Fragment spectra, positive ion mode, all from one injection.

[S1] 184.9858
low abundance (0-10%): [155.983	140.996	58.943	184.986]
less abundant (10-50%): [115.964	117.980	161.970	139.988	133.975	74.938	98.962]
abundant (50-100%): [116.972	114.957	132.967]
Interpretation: Likely inorganic or metal-containing ion. Confidence 0.80. RT 14.2 min.

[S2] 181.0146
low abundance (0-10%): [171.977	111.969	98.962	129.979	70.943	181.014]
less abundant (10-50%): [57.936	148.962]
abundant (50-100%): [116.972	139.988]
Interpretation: Likely inorganic or metal-containing ion. Confidence 0.80. RT 14.2 min.

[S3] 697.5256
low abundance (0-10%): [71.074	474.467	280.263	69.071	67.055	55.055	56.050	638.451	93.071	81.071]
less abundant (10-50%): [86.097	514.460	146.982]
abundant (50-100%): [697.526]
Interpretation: Probably SM 32:1;O2, C37H75N2O6P, as [M+Na]+. Confidence 0.74. RT 14.2 min.
Peak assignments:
  697.526: precursor
  638.451: C34H66NNaO6P+ loss of C3H9N
  514.460: C32H61NNaO2+ loss of C5H14NO4P
  474.467: C32H60NO+
  280.263: C18H34NO+
  146.982: C2H5NaO4P+
  93.071: C7H9+
  86.097: C5H12N+
  81.071: C6H9+
  69.071: C5H9+
  67.055: C5H7+
  56.050: C3H6N+
  55.055: C4H7+

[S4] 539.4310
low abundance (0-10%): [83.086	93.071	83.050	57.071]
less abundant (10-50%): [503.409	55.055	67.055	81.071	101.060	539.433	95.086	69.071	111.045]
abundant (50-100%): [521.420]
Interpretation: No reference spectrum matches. Formula candidates: C32H59O6+ (score 0.82, explains 62%). The first would be C32H58O6 as [M+H]+. Under C32H59O6+: main product ions: 521.420 C32H57O5+, 503.409 C32H55O4+, 111.045 C6H7O2+, 101.060 C5H9O2+, 95.086 C7H11+, 93.071 C7H9+, 83.086 C6H11+, 83.050 C5H7O+, 81.071 C6H9+, 69.071 C5H9+, 67.055 C5H7+, 57.071 C4H9+, 55.055 C4H7+. RT 14.2 min.

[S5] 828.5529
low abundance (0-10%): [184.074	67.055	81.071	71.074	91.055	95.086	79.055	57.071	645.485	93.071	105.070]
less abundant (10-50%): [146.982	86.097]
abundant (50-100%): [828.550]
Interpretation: Probably PC 38:6, C46H80NO8P, as [M+Na]+. Confidence 0.82. RT 14.2 min.
Peak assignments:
  828.550: precursor
  146.982: C2H5NaO4P+
  105.070: C8H9+
  95.086: C7H11+
  93.071: C7H9+
  91.055: C7H7+
  86.097: C5H12N+
  81.071: C6H9+
  79.055: C6H7+
  67.055: C5H7+
  57.071: C4H9+

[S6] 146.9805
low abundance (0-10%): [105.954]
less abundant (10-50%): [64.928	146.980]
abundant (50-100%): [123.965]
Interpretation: Probably not a sample metabolite as such: magnesium adduct ion, MgC2H4N2O2Cl+. Confidence 0.69. RT 14.2 min.

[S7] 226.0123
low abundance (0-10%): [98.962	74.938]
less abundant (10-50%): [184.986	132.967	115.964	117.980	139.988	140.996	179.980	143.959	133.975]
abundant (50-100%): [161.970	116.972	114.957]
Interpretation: Likely inorganic or metal-containing ion. Confidence 0.80. RT 14.2 min.

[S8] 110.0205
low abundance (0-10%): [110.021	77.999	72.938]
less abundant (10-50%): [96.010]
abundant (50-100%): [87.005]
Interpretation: Probably not a sample metabolite as such: magnesium adduct ion, MgC2H4N3O+. Confidence 0.92. RT 14.2 min.

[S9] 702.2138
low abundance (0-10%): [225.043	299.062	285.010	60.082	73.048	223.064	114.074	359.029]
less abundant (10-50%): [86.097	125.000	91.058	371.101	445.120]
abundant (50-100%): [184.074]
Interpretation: Likely siloxane background ion. A better scan would help confirm this. Confidence 0.93. RT 14.2 min.

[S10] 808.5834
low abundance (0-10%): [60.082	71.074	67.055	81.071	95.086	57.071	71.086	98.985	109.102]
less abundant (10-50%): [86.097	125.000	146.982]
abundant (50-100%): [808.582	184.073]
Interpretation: Best ion formula, uncertain: C44H84NNaO8P+. Class: Glycerophospholipids. Confidence 0.52. RT 14.3 min.
Peak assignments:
  808.582: precursor
  146.982: C2H5NaO4P+
  95.086: C7H11+
  86.097: C5H12N+
  81.071: C6H9+
  67.055: C5H7+
  60.082: C3H10N+
  57.071: C4H9+

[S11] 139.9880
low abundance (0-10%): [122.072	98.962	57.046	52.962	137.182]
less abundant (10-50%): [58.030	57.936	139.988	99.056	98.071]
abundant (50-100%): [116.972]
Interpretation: Likely inorganic or metal-containing ion. A better scan would help confirm this. Confidence 0.58. RT 14.3 min.

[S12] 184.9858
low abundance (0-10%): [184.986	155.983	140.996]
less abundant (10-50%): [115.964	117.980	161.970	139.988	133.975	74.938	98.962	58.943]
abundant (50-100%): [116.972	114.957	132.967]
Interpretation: Likely inorganic or metal-containing ion. Confidence 0.80. RT 14.3 min.

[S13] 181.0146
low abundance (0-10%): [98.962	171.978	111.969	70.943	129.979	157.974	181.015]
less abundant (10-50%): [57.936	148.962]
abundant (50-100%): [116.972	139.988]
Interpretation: Likely inorganic or metal-containing ion. Confidence 0.80. RT 14.3 min.

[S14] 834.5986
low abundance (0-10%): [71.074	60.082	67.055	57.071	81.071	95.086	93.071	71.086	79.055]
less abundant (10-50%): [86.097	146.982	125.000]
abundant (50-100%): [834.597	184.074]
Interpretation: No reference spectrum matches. Formula: undetermined. By mass alone: 95.086 C7H11+, 93.071 C7H9+, 86.097 C5H12N+. RT 14.3 min.

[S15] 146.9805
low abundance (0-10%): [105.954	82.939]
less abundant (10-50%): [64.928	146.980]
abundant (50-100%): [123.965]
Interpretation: Probably not a sample metabolite as such: magnesium adduct ion, MgC2H4N2O2Cl+. Confidence 0.69. RT 14.3 min.

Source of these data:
Species: Homo sapiens
Study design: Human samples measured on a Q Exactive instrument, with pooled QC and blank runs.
Method: Q Exactive
Title: data grenoble-08-06-2020-blabla
Tags: chu
